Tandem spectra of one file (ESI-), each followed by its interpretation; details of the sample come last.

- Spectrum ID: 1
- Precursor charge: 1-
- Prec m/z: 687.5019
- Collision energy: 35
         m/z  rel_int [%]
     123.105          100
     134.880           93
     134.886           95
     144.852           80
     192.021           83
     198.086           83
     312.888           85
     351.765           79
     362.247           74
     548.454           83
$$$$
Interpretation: Ion formula C38H71O10-; adduct and structure open. This scan alone may not settle the call. Much of the strong signal is not assigned to this ion. Retention time: 3.2 min.

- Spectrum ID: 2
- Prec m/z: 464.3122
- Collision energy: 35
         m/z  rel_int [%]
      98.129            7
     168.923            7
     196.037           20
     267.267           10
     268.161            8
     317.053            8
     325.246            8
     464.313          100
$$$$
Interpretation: Ion formula C23H47NO6P-; adduct and structure open. This scan alone may not settle the call. Retention time: 3.2 min.

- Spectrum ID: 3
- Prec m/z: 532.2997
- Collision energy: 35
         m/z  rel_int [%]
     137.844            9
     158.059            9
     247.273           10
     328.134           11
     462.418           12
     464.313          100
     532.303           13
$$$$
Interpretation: A weak lead: LPE O-18:1, C23H48NO6P, [M-H+HCOONa]-. Another ion of the same compound would help confirm this. Retention time: 3.1 min.

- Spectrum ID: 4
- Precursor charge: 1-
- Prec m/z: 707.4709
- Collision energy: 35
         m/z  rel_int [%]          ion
      81.896           48
     123.110           70
     281.249          100  C18H33O2-
     429.279           50
     547.423           47 C30H59O8- loss of C8H7F3
     576.276           56
$$$$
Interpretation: C38H66F3O8-; most likely C36H66O6 as [M+CF3COO]-. No structure assigned. Another ion of the same compound would help confirm this. Retention time: 3.2 min.

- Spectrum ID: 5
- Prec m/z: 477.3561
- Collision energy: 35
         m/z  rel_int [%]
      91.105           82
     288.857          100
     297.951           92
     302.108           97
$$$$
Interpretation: Tentative composition C29H49O5-. Another ion of the same compound would help confirm this. Retention time: 3.1 min.

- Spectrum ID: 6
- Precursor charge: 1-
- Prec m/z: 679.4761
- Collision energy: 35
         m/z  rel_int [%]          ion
      84.895           36
     123.134           35
     187.097           54   C9H15O4-
     276.171           40
     281.247           68  C18H33O2-
     374.391           38
     392.364           38
     463.993           44
     525.379           76 C30H53O7- loss of C9H14O2
     679.478          100  precursor
$$$$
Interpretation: Tentative composition C39H67O9-. Retention time: 3.0 min.

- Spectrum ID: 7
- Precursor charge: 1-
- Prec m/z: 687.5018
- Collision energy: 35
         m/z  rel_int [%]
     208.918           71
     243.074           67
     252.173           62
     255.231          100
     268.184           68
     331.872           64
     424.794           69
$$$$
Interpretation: Ion formula C38H71O10-; adduct and structure open. This scan alone may not settle the call. Retention time: 3.3 min.

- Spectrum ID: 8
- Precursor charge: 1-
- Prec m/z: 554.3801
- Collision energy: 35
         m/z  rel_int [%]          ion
      78.958            5       O3P-
     168.042            4
     405.275            9 C21H42O5P- loss of C6H15NO3
     494.359          100 C25H53NO6P- loss of C2H4O2
     554.380            2  precursor
$$$$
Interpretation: A weak lead: LPC O-18:0, C26H56NO6P, [M+HCOO]-. Retention time: 3.1 min.

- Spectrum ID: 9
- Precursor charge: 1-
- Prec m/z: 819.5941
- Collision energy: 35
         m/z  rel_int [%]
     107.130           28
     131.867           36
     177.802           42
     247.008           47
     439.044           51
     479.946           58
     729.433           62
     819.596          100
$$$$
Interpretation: Ion formula C48H83O10-; adduct and structure open. This scan alone may not settle the call. Much of the strong signal is not assigned to this ion. Retention time: 3.3 min.

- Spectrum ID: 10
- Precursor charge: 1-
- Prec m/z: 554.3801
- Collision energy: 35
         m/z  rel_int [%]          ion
      78.958            6       O3P-
     102.897            4
     168.042            7 C4H11NO4P-
     214.918            4
     215.785            4
     223.183            4
     295.678            5
     466.129            4
     494.360          100 C25H53NO6P- loss of C2H4O2
     499.751            4
$$$$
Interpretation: A weak lead: LPC O-18:0, C26H56NO6P, [M+HCOO]-. Retention time: 3.2 min.

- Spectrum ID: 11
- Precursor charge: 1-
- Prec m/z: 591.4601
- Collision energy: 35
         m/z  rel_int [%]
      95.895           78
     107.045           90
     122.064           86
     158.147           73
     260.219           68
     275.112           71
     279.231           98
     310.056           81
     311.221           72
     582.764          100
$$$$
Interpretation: Tentative composition C36H63O6-. This scan alone may not settle the call. Much of the strong signal is not assigned to this ion. Retention time: 3.1 min.

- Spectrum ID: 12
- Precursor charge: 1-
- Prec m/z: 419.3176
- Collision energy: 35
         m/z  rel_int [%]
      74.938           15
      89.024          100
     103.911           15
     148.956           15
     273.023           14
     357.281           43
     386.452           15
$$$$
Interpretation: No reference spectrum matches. Candidate ion formulas, none certain: C26H43O4- (score 0.40, explains 46%). Retention time: 3.1 min.

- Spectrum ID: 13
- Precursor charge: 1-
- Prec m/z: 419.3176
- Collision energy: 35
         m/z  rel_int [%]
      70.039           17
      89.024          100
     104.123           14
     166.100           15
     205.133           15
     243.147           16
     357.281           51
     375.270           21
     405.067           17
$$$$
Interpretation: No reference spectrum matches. No formula scored well. Retention time: 3.1 min.

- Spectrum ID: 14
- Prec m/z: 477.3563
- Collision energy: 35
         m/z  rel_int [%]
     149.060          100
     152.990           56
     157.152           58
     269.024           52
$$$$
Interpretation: Tentative composition C29H49O5-. Another ion of the same compound would help confirm this. Retention time: 3.3 min.

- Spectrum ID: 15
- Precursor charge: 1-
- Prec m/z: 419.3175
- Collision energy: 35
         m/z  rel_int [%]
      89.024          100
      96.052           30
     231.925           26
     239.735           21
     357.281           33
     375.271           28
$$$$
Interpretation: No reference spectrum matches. Candidate ion formulas, none certain: C26H43O4- (score 0.52, explains 44%). If right, neutral C26H44O4, [M-H]-. Under C26H43O4-: assigned ions: 357.281 C24H37O2-, 89.024 C3H5O3-. Retention time: 3.2 min.

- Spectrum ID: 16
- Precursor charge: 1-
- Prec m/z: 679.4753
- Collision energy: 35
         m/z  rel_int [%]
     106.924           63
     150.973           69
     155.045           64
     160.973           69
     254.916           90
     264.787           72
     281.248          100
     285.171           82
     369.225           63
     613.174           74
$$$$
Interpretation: Ion formula C39H67O9-; adduct and structure open. This scan alone may not settle the call. Much of the strong signal is not assigned to this ion. Retention time: 3.1 min.

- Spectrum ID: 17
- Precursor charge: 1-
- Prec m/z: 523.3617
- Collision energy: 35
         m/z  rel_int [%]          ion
     149.060           45    C9H9O2-
     165.055           34    C9H9O3-
     183.065           12   C9H11O4-
     233.120           11
     291.822           11
     294.858           12
     383.404           14
     417.336           21 C27H45O3- loss of C3H6O4
     466.203           13
     477.357          100 C29H49O5- loss of CH2O2
$$$$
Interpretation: Tentative composition C30H51O7-. Retention time: 3.3 min.

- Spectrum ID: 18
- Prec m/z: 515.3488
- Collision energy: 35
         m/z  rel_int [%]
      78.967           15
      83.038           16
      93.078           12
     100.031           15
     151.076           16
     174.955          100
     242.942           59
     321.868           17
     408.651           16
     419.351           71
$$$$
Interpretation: Tentative composition C29H52ClO5-. Another ion of the same compound would help confirm this. Much of the strong signal is not assigned to this ion. Retention time: 3.3 min.

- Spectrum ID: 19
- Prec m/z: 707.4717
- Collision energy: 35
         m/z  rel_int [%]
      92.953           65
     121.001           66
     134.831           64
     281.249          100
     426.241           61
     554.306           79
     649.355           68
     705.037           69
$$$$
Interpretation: Tentative composition C38H66F3O8-. Another ion of the same compound would help confirm this. Much of the strong signal is not assigned to this ion. Retention time: 3.0 min.

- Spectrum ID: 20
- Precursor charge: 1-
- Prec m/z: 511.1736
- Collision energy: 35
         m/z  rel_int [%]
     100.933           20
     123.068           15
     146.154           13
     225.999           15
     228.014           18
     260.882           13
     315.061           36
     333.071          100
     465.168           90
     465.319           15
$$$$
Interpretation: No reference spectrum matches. Candidate ion formulas, none certain: C23H31N2O9S- (score 0.21, explains 68%). Neutral losses: CH2O2 to 465.168. Retention time: 3.1 min.

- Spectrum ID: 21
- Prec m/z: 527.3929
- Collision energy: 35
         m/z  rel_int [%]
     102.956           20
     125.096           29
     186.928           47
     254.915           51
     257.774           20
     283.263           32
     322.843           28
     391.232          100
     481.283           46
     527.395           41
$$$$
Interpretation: Ion formula C30H55O7-; adduct and structure open. This scan alone may not settle the call. Much of the strong signal is not assigned to this ion. The spectrum may be mixed. Retention time: 3.1 min.

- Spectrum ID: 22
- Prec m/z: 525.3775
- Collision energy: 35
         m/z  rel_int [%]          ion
      99.967           19
     151.076           49   C9H11O2-
     419.352          100 C27H47O3- loss of C3H6O4
     506.922           20
$$$$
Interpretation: Tentative composition C30H53O7-. Another ion of the same compound would help confirm this. Retention time: 3.2 min.

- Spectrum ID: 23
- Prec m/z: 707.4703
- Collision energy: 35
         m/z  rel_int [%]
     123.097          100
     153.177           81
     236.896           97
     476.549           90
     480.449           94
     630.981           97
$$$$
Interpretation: Ion formula C38H66F3O8-; adduct and structure open. Another ion of the same compound would help confirm this. Much of the strong signal is not assigned to this ion. Retention time: 3.1 min.

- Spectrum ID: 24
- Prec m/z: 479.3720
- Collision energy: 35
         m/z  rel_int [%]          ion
      73.087           12
      88.021           12
      90.039           12
     106.140           12
     136.052           12
     137.060           17    C8H9O2-
     151.075           54   C9H11O2-
     291.769           13
     341.304           28 C21H41O3- loss of C8H10O2
     419.351          100 C27H47O3- loss of C2H4O2
$$$$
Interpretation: Tentative composition C29H51O5-. Retention time: 3.3 min.

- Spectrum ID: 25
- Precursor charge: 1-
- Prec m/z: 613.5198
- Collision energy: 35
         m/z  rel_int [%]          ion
     255.207           27
     262.011           34
     281.247          100  C18H33O2-
     329.165           39
     434.451           30
     500.440           30
     591.058           34
$$$$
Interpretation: C40H69O4-; most likely C40H70O4 as [M-H]-. No structure assigned. This scan alone may not settle the call. Retention time: 3.0 min.
Structure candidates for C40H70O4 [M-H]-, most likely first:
  9-[(Z)-octadec-9-enoyl]oxydocosa-10,13,16-trienoic acid, CCCCCC=CCC=CCC=CC(CCCCCCCC(=O)O)OC(=O)CCCCCCCC=CCCCCCCCC: 0.27
  4-octadec-9-enoyloxybut-2-ynyl octadec-9-enoate, CCCCCCCCC=CCCCCCCCC(=O)OCC#CCOC(=O)CCCCCCCC=CCCCCCCCC: 0.05
  CCCCCC=CCC=CCC=CCC=CCCCCCC(=O)OC(CCCCCCCCC)CCCCCCCC(=O)O: 0.04
  something else: 0.64

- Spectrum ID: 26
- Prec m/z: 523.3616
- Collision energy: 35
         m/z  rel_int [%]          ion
     112.985           16
     139.909           14
     149.060           55    C9H9O2-
     165.055           32    C9H9O3-
     226.823           16
     350.114           17
     361.442           15
     395.685           14
     403.317           15 C26H43O3- loss of C4H8O4
     477.357          100 C29H49O5- loss of CH2O2
$$$$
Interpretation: Tentative composition C30H51O7-. This scan alone may not settle the call. Retention time: 3.2 min.

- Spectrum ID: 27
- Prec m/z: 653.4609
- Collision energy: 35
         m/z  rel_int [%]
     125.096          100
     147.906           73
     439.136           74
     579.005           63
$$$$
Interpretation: Ion formula C37H65O9-; adduct and structure open. This scan alone may not settle the call. Much of the strong signal is not assigned to this ion. Retention time: 3.0 min.

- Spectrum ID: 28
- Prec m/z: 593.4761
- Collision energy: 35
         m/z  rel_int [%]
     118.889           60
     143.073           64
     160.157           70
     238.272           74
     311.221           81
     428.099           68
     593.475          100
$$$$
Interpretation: Ion formula C36H65O6-; adduct and structure open. This scan alone may not settle the call. Much of the strong signal is not assigned to this ion. Retention time: 3.2 min.

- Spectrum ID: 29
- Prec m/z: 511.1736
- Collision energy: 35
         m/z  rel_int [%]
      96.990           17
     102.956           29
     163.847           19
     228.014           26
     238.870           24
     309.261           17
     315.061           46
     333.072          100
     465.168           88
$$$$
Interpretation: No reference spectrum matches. Candidate ion formulas, none certain: C27H31N2O4S2- (score 0.19, explains 75%). Neutral losses: CH2O2 to 465.168. The spectrum may be mixed. Retention time: 3.3 min.

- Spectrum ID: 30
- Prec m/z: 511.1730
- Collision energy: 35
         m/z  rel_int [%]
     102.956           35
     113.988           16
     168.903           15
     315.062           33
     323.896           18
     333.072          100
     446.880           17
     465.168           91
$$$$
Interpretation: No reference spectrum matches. Candidate ion formulas, none certain: C27H31N2O4S2- (score 0.18, explains 74%). Neutral losses: CH2O2 to 465.168. Retention time: 3.2 min.

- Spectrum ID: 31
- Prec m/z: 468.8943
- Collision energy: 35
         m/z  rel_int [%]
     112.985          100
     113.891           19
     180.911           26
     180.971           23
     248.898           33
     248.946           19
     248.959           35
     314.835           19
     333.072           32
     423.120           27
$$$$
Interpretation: Reads as inorganic or metal-containing ion. The spectrum may be mixed. Retention time: 3.2 min.

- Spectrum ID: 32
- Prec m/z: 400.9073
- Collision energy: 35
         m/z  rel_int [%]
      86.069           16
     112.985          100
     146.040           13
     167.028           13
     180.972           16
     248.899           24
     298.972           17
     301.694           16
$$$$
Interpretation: Reads as inorganic or metal-containing ion. Retention time: 3.2 min.

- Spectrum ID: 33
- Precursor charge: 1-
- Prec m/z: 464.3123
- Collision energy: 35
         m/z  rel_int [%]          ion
      78.958           90       O3P-
     140.011          100  C2H7NO4P-
     167.132           36
     265.150           33
     405.275           66 C21H42O5P- loss of C2H5NO
$$$$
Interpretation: Likely the lipid LPE O-18:1 (C23H48NO6P, [M-H]-). Retention time: 3.2 min.

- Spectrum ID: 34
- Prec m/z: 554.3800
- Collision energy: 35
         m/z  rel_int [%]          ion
     158.975           19
     167.978           19
     212.111           20
     277.211           17
     471.337           20
     494.359          100 C25H53NO6P- loss of C2H4O2
     520.977           18
$$$$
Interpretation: A weak lead: LPC O-18:0, C26H56NO6P, [M+HCOO]-. This scan alone may not settle the call. Retention time: 3.2 min.

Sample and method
Species: Homo sapiens
Instrument: Obitrap ID-X Tribrid
Decomposition stage: Fresh
Method: HILIC, negative ESI, metabolomics
Material: tibial bone
Time: 2-10 days (fresh, pre-placement)
Clinical group: deceased body donor
Study: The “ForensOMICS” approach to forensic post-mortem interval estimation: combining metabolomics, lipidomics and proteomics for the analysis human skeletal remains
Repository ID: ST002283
